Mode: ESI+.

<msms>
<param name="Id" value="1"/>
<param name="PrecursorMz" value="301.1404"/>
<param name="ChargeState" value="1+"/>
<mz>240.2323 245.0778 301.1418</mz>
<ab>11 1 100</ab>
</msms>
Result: Ion formula C16H22NaO4+; adduct and structure open. Another ion of the same compound would help confirm this. Retention 8.2 min.

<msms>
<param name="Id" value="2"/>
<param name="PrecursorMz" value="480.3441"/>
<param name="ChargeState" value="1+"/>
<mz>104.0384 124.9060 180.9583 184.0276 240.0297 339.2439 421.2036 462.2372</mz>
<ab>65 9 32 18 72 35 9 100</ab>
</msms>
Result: Ion formula C24H51NO6P+; adduct and structure open. A better scan would help confirm this. Retention 8.2 min.

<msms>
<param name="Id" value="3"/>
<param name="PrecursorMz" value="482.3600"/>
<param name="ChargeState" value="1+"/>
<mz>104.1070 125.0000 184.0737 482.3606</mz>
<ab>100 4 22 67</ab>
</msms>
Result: Probably LPC O-16:0, C24H52NO6P, as [M+H]+. Retention 8.2 min.
Peaks: 104.1070 C5H14NO+; 125.0000 C2H6O4P+; 184.0737 C5H15NO4P+; 482.3606 precursor

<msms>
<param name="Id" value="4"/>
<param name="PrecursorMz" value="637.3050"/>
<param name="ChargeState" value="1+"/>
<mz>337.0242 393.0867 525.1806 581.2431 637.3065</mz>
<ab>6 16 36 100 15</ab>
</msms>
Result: Tentatively CC(C)(C)c1ccc(OP2(=O)OCC3(CO2)COP(=O)(Oc2ccc(C(C)(C)C)cc2C(C)(C)C)OC3)c(C(C)(C)C)c1 (C33H50O8P2, [M+H]+). A better scan would help confirm this. Retention 8.4 min.
Peaks: 337.0242 C11H15O8P2+; 393.0867 C15H23O8P2+; 525.1806 C25H35O8P2+ loss of C8H16; 581.2431 C29H43O8P2+ loss of C4H8; 637.3065 precursor
Chance of each structure for C33H50O8P2 [M+H]+: CC(C)(C)c1ccc(OP2(=O)OCC3(CO2)COP(=O)(Oc2ccc(C(C)(C)C)cc2C(C)(C)C)OC3)c(C(C)(C)C)c1 (59%); none of these (41%)

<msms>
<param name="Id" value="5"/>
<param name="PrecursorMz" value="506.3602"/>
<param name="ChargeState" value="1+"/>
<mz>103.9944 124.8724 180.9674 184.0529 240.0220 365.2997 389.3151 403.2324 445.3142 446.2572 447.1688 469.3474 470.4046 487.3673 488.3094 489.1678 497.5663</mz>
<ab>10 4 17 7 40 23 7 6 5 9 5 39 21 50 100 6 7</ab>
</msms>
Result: Ion formula C26H53NO6P+; adduct and structure open. A better scan would help confirm this. Some main peaks are unassigned, so the spectrum may be mixed. Retention 8.4 min.

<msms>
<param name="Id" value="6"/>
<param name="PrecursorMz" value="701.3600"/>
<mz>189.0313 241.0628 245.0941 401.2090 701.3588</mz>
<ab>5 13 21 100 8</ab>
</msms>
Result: Ion formula probably C35H59O10P2+. Retention 8.6 min.
Peaks: 189.0313 C7H10O4P+; 241.0628 C11H14O4P+; 245.0941 C11H18O4P+; 401.2090 C20H34O6P+; 701.3588 precursor

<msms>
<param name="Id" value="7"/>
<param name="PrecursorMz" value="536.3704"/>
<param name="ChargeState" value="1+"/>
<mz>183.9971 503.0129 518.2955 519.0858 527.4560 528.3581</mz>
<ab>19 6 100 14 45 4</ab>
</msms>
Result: Ion formula C27H55NO7P+; adduct and structure open. A better scan would help confirm this. Some main peaks are unassigned, so the spectrum may be mixed. Retention 8.7 min.

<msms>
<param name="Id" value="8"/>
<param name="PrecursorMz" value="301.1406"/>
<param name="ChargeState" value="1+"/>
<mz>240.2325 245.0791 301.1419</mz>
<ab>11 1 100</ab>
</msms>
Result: Ion formula C16H22NaO4+; adduct and structure open. Another ion of the same compound would help confirm this. Retention 8.7 min.

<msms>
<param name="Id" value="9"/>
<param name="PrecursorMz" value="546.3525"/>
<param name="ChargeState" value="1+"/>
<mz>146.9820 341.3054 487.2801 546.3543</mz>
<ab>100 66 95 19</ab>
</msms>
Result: Probably LPC 18:0, C26H54NO7P, as [M+Na]+. Retention 8.7 min.
Peaks: 146.9820 C2H5NaO4P+; 341.3054 C21H41O3+; 487.2801 C23H45NaO7P+ loss of C3H9N; 546.3543 precursor

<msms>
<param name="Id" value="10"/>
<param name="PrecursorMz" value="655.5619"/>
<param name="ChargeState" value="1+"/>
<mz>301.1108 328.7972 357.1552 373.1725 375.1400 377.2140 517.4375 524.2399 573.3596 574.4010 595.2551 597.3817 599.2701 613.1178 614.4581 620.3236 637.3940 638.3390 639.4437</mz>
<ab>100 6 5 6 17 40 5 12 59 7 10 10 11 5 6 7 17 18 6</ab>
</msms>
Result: Ion formula probably C38H75N2O6+. A better scan would help confirm this. Retention 8.9 min.

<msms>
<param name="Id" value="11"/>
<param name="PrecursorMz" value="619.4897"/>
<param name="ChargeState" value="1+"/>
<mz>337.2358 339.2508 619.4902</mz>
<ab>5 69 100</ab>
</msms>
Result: Ion formula probably C36H68NaO6+. Retention 8.9 min.
Peaks: 337.2358 C18H34NaO4+; 339.2508 C18H36NaO4+; 619.4902 precursor

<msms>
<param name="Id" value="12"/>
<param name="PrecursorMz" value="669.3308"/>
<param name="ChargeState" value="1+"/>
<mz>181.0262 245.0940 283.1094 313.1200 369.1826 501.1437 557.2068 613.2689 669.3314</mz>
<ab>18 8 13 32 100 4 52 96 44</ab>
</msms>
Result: Mass differences fit C4H8 to 613.2689. Candidate ion formulas, none certain: C34H55O9P2+ 0.19. Retention 8.9 min.

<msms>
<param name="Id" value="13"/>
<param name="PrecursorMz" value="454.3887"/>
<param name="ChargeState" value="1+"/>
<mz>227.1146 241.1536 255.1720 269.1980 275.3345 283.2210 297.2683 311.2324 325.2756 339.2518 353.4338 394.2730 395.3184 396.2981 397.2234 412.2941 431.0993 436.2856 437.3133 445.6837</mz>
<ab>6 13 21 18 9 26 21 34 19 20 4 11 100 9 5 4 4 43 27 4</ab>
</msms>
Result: Ion formula probably C27H52NO4+. Retention 9.0 min.

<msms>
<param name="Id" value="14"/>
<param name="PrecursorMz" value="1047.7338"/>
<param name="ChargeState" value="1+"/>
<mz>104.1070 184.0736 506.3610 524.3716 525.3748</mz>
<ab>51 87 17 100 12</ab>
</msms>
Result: Ion formula C52H109N2O14P2+; adduct and structure open. Likely class: Glycerophospholipids. Retention 9.1 min.
Peaks: 104.1070 C5H14NO+; 184.0736 C5H15NO4P+; 506.3610 C26H53NO6P+

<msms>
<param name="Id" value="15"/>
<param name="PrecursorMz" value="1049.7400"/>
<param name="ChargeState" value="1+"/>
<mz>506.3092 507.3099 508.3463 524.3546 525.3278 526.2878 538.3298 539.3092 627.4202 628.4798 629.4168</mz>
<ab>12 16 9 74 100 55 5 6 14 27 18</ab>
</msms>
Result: Ion formula probably C52H109N2O14P2+. The selected precursor is its M+2 isotope peak. Retention 9.2 min.

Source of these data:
Organism or sample type: Homo sapiens
Acquired on: LTQ Velos ETD
Sample: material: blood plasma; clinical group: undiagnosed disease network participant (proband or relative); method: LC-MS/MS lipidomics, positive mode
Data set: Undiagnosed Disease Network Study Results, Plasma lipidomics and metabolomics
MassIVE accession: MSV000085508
